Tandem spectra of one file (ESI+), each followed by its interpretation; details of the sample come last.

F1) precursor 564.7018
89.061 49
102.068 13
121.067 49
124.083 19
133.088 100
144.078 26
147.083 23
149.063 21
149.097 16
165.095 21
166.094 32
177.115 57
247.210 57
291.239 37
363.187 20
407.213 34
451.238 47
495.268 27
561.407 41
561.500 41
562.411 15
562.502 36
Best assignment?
Small ions: 89.061 C4H9O2+. Possible markers: 89.061 (polyethylene glycol unit). No formula scored well. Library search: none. RT = 6.9 min

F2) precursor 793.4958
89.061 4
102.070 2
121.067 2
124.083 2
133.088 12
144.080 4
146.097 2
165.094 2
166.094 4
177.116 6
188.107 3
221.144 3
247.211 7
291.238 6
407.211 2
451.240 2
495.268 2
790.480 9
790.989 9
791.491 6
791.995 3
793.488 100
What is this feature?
Small ions: 89.061 C4H9O2+. Possible markers: 89.061 (polyethylene glycol unit). No formula scored well. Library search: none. RT = 6.9 min

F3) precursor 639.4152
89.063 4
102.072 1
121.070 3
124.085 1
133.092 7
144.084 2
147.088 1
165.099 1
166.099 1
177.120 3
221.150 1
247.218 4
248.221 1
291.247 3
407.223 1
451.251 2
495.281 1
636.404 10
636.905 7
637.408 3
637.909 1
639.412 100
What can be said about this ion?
Tentative composition C33H60NaO10+. A better scan would help confirm this. RT = 7.0 min

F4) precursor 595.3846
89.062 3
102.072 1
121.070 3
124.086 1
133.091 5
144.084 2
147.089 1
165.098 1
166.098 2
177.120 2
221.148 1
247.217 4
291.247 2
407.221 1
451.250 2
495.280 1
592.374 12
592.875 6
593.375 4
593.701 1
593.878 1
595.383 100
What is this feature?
Tentative composition C31H56NaO9+. A better scan would help confirm this. RT = 7.0 min

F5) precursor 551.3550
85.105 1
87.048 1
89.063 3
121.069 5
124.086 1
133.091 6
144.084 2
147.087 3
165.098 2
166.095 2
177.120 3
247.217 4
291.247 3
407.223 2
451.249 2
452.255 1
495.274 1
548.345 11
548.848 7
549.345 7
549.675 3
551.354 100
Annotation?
Tentative composition C29H52NaO8+. Another ion of the same compound would help confirm this. RT = 7.0 min

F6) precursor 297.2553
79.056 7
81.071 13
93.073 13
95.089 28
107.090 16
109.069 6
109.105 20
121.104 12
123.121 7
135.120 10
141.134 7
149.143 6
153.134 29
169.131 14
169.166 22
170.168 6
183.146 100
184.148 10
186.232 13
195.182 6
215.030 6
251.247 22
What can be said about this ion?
Small ions: 81.071 C6H9+, 79.056 C6H7+. No formula scored well. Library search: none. RT = 7.1 min

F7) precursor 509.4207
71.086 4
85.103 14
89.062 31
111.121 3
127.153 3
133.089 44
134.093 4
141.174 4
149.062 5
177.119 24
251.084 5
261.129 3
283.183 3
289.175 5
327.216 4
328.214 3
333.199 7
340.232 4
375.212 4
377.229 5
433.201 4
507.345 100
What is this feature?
Small ions: 89.062 C4H9O2+, 85.103 C6H13+. Possible markers: 89.062 (polyethylene glycol unit). No formula scored well. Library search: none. RT = 7.3 min

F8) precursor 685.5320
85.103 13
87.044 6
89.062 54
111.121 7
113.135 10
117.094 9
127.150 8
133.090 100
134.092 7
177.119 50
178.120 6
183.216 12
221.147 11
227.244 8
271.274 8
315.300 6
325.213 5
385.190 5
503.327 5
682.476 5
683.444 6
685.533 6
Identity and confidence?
Small ions: 127.150 C9H19+, 89.062 C4H9O2+, 87.044 C4H7O2+. Possible markers: 89.062 (polyethylene glycol unit). No formula scored well. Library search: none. RT = 7.4 min

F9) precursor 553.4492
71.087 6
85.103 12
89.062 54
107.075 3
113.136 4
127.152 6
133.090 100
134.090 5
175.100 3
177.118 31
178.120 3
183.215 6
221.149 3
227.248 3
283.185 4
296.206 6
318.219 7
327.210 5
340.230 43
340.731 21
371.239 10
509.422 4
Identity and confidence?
Tentative composition C28H61N2O8+. Another ion of the same compound would help confirm this. (p = 0.62). RT = 7.5 min.
Peak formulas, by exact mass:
  371.239 = C15H35N2O8+
  340.230 = C15H34NO7+
  327.210 = C13H31N2O7+
  296.206 = C13H30NO6+
  85.103 = C6H13+
  71.087 = C5H11+

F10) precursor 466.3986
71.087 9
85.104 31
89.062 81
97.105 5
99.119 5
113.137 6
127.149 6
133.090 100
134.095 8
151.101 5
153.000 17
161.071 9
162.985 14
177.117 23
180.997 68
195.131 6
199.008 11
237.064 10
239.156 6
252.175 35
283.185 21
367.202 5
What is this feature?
Small ions: 127.149 C9H19+, 99.119 C7H15+, 89.062 C4H9O2+, 71.087 C5H11+. Possible markers: 89.062 (polyethylene glycol unit). No formula scored well. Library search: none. RT = 7.5 min

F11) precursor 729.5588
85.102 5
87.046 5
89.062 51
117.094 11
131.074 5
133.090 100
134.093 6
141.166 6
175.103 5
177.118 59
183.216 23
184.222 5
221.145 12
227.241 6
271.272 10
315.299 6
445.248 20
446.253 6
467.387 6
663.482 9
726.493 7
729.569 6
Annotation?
Small ions: 87.046 C4H7O2+, 85.102 C6H13+. No formula scored well. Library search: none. RT = 7.5 min

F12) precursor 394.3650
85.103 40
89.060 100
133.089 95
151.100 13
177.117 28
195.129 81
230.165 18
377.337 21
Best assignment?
Precursor loses NH3 to 377.337. Small ions: 89.060 C4H9O2+, 85.103 C6H13+. Possible markers: 89.060 (polyethylene glycol unit). No formula scored well. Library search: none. RT = 7.6 min

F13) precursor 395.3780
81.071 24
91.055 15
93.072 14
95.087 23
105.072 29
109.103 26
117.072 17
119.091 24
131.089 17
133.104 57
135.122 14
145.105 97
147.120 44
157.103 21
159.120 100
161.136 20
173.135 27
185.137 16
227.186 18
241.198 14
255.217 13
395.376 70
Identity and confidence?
Small ions: 109.103 C8H13+, 95.087 C7H11+, 81.071 C6H9+. No formula scored well. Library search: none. RT = 7.9 min

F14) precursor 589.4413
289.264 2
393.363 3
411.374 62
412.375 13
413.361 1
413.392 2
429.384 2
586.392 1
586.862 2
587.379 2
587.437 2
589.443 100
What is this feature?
Formula candidates: C31H61N2O8+ (78% of fragment height). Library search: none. RT = 8.0 min

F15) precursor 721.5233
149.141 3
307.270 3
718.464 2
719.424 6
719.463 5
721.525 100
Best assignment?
Tentative composition C40H74NaO9+. Another ion of the same compound would help confirm this. RT = 8.0 min

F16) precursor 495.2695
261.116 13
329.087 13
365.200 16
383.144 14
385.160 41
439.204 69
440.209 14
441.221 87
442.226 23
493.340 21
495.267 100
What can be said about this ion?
Tentative composition C30H40O4P+. A better scan would help confirm this. (p = 0.79). RT = 8.0 min.
Candidates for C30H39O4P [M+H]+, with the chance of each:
  tris(4-tert-butylphenyl) phosphate, CC(C)(C)c1ccc(OP(=O)(Oc2ccc(C(C)(C)C)cc2)Oc2ccc(C(C)(C)C)cc2)cc1 29%
  tris[4-(2-methylpropyl)phenyl] phosphate, CC(C)Cc1ccc(OP(=O)(Oc2ccc(CC(C)C)cc2)Oc2ccc(CC(C)C)cc2)cc1 9%
  other 62%
Peak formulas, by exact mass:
  495.267 = C30H40O4P+ (precursor)
  441.221 = C26H34O4P+ (loss of C4H6)
  439.204 = C26H32O4P+ (loss of C4H8)
  385.160 = C22H26O4P+
  383.144 = C22H24O4P+

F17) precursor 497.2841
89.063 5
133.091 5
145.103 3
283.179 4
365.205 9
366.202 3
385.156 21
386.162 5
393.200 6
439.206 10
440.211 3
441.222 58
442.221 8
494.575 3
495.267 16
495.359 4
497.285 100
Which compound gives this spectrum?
Ion C28H43NaO4P+, likely [M+Na]+ of C28H43O4P; structure open. Likely class: Organic phosphoric acids and derivatives. Another ion of the same compound would help confirm this. (p = 0.84). RT = 8.1 min.
Peak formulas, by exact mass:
  497.285 = C28H43NaO4P+ (precursor)
  441.222 = C24H35NaO4P+ (loss of C4H8)
  439.206 = C24H33NaO4P+ (loss of C4H10)
  385.156 = C20H27NaO4P+
  145.103 = C11H13+

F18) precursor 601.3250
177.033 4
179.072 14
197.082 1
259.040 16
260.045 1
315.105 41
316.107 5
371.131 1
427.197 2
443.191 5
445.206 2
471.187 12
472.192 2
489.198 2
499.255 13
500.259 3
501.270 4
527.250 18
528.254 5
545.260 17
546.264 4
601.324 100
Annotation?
Precursor loses C4H8 to 545.260. Formula candidates: C30H49O12+ (100% of fragment height). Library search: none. RT = 8.2 min

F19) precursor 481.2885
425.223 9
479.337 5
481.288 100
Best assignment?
Tentative composition C32H37N2O2+. A better scan would help confirm this. (p = 0.71). RT = 8.2 min.
Candidates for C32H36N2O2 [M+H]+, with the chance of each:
  4-[4-(4-butoxyanilino)phenyl]-N-(4-butoxyphenyl)aniline, CCCCOc1ccc(Nc2ccc(-c3ccc(Nc4ccc(OCCCC)cc4)cc3)cc2)cc1 6%
  CCCCn1c2cc3c(=O)c4c(C)cc(C)cc4n(CCCC)c3cc2c(=O)c2c(C)cc(C)cc21 5%
  2,5,9-tributyl-12H-quinolino[2,3-b]acridine-7,14-dione, CCCCc1ccc2[nH]c3cc4c(=O)c5cc(CCCC)ccc5n(CCCC)c4cc3c(=O)c2c1 3%
  other 86%
Peak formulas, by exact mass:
  481.288 = C32H37N2O2+ (precursor)
  425.223 = C28H29N2O2+ (loss of C4H8)

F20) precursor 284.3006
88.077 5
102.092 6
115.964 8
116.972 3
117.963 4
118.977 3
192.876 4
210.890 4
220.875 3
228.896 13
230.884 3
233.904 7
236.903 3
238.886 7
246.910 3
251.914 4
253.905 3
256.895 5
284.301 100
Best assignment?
Reads as inorganic or metal-containing ion. A better scan would help confirm this. (p = 0.77). RT = 8.5 min

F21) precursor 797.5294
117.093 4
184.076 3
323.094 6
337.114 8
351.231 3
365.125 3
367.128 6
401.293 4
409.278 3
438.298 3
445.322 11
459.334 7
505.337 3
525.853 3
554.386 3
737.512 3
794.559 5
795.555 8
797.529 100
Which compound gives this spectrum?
Precursor loses C2H4O2 to 737.512. Small ions: 117.093 C6H13O2+. No formula scored well. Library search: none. RT = 8.9 min

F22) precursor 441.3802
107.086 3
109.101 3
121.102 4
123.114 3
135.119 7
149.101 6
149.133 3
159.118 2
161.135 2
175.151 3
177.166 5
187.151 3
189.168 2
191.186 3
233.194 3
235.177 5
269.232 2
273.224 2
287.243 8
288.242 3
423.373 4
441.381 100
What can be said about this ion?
Precursor loses H2O to 423.373. Small ions: 149.133 C11H17+, 121.102 C9H13+. No formula scored well. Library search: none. RT = 8.9 min

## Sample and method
Source: Homo sapiens
Mass spectrometer: maXis
Preparation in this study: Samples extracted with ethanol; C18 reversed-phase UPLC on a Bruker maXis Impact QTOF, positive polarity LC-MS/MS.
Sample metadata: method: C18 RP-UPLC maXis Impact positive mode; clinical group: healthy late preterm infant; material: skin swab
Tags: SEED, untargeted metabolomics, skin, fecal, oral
